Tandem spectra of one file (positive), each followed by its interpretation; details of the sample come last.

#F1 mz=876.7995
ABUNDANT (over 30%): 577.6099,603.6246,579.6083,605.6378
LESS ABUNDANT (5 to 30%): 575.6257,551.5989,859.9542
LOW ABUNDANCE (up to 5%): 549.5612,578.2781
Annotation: The ion is C55H106NO6+. A better scan would help confirm this. Elutes at 28.5 min.

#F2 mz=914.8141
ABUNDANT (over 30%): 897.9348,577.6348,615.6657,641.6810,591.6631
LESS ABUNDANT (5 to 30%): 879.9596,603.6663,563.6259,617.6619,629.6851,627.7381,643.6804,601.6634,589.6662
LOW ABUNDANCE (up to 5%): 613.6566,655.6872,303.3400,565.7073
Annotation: Ion formula probably C58H108NO6+. Elutes at 28.2 min.

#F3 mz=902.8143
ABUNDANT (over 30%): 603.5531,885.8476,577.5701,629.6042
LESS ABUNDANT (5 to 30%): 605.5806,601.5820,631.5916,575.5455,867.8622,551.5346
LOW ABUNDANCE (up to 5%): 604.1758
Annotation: Ion formula probably C57H108NO6+. Elutes at 28.4 min.

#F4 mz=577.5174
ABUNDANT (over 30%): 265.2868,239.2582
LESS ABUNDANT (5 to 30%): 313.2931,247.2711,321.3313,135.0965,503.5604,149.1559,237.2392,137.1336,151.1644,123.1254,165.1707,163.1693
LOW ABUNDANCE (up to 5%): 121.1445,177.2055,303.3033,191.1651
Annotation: Ion formula probably C37H69O4+. A better scan would help confirm this. Elutes at 28.2 min.

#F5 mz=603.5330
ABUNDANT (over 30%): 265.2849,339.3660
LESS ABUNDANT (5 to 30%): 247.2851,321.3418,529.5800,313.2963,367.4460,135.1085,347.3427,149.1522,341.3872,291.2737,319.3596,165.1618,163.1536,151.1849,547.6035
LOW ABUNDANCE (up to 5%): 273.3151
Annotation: Ion formula probably C39H71O4+. Much of the strong signal is not assigned to this ion. Elutes at 28.4 min.

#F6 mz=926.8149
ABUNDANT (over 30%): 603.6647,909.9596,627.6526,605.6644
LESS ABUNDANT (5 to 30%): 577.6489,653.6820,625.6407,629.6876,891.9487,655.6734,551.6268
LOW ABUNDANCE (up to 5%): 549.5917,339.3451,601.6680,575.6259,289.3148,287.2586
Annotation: Ion formula probably C59H108NO6+. Elutes at 28.2 min.

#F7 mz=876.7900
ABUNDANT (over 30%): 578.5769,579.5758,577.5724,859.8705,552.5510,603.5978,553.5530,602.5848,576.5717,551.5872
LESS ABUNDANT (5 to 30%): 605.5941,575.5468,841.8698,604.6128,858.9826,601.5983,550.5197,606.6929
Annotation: Ion formula probably C55H104NO6+. The selected precursor is its M+2 isotope peak. Elutes at 28.0 min.

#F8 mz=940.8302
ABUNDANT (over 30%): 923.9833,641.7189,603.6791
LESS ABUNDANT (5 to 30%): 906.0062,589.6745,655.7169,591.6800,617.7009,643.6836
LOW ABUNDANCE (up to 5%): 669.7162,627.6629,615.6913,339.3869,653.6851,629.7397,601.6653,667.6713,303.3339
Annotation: Ion formula probably C60H110NO6+. Elutes at 28.2 min.

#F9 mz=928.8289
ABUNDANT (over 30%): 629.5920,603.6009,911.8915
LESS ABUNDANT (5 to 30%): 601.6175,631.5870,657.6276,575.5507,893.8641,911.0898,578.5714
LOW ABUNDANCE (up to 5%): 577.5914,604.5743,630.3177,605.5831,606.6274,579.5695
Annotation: Ion formula probably C59H110NO6+. Elutes at 28.2 min.

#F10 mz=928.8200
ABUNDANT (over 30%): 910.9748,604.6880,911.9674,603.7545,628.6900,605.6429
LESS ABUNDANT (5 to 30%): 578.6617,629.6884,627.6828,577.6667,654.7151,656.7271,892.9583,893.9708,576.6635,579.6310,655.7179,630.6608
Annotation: Ion formula probably C59H108NO6+. The selected precursor is its M+2 isotope peak. Elutes at 28.1 min.

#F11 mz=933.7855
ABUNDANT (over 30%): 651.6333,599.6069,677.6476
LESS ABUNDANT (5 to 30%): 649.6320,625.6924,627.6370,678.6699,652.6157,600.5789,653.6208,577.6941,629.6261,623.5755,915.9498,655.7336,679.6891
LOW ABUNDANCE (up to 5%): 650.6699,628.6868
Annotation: Ion formula probably C59H106NaO6+. A better scan would help confirm this. Elutes at 28.5 min.

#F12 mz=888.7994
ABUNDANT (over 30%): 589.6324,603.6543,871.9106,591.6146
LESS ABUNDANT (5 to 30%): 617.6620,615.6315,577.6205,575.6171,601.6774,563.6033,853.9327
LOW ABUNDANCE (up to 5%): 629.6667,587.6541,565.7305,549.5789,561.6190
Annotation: Ion formula probably C56H106NO6+. Elutes at 28.1 min.

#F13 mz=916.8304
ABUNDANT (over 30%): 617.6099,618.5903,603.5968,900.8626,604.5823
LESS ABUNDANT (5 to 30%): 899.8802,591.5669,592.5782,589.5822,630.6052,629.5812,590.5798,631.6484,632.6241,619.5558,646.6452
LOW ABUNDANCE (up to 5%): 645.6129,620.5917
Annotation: Ion formula probably C58H110NO6+. Elutes at 28.5 min.

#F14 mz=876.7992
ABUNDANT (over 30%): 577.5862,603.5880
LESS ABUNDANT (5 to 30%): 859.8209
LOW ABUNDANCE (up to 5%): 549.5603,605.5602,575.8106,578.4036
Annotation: Ion formula probably C55H106NO6+. A better scan would help confirm this. Elutes at 28.2 min.

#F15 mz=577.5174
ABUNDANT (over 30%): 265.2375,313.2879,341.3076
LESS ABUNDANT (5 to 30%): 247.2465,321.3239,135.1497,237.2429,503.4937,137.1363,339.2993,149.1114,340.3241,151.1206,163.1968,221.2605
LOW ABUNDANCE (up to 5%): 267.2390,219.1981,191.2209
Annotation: Ion formula probably C37H69O4+. A better scan would help confirm this. Elutes at 28.4 min.

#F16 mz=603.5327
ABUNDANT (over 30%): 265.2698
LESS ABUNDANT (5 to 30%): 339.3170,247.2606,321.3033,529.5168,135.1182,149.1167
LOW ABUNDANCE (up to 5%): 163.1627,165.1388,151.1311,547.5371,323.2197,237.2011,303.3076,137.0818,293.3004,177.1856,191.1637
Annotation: Ion formula probably C39H71O4+. Much of the strong signal is not assigned to this ion. Elutes at 28.2 min.

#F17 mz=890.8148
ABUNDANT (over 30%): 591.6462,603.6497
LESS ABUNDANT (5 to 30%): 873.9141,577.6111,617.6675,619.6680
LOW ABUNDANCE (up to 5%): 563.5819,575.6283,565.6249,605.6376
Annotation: The ion is C56H108NO6+. A better scan would help confirm this. Elutes at 28.4 min.

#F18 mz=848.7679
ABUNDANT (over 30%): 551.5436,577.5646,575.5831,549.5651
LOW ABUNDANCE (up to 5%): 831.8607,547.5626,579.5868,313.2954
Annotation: The ion is C53H102NO6+. A better scan would help confirm this. Elutes at 28.0 min.

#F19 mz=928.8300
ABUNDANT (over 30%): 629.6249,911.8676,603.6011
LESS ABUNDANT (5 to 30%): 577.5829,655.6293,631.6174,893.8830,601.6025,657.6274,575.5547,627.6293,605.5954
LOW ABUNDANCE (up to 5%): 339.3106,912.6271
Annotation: Ion formula probably C59H110NO6+. Elutes at 28.4 min.

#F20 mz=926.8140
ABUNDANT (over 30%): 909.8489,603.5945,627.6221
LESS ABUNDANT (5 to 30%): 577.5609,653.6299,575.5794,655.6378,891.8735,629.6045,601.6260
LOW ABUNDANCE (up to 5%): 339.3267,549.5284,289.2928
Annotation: The ion is C59H108NO6+. A better scan would help confirm this. Elutes at 28.0 min.

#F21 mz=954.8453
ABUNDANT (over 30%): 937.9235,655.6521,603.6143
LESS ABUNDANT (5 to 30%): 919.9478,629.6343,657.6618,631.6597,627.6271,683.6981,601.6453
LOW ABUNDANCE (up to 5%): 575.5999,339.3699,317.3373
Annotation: Ion formula probably C61H112NO6+. Elutes at 28.4 min.

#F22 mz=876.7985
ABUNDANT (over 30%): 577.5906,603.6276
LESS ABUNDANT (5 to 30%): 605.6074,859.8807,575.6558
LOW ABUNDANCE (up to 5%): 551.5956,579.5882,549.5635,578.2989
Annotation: Likely formula C55H102O6 ([M+NH4]+, ion C55H106NO6+). A better scan would help confirm this. Elutes at 28.3 min.
Annotated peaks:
577.5906: C39H77O2+

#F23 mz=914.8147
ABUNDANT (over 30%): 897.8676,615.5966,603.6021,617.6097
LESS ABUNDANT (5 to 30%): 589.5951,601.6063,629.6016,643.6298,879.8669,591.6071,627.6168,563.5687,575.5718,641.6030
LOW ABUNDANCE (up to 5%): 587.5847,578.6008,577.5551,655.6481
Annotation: Ion formula probably C58H108NO6+. A better scan would help confirm this. Elutes at 28.1 min.

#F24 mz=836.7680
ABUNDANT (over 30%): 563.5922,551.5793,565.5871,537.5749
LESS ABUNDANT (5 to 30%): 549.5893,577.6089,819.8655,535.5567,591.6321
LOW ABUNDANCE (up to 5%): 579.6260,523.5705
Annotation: The ion is C52H102NO6+. A better scan would help confirm this. Elutes at 28.1 min.

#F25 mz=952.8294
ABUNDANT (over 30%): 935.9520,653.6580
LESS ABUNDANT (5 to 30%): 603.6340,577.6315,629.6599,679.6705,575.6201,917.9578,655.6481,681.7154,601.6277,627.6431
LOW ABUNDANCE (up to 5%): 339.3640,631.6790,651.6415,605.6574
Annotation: Ion formula probably C61H110NO6+. A better scan would help confirm this. Elutes at 28.1 min.

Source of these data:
Organism: Homo sapiens
Mass spectrometer: LTQ Orbitrap Velos
Treatment: Ebola virus infection
Material: hepatocarcinoma cell line cells
Method: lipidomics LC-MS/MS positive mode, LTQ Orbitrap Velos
Extract: chloroform/methanol lipid phase (MPLEx)
Time: 0 h
Study: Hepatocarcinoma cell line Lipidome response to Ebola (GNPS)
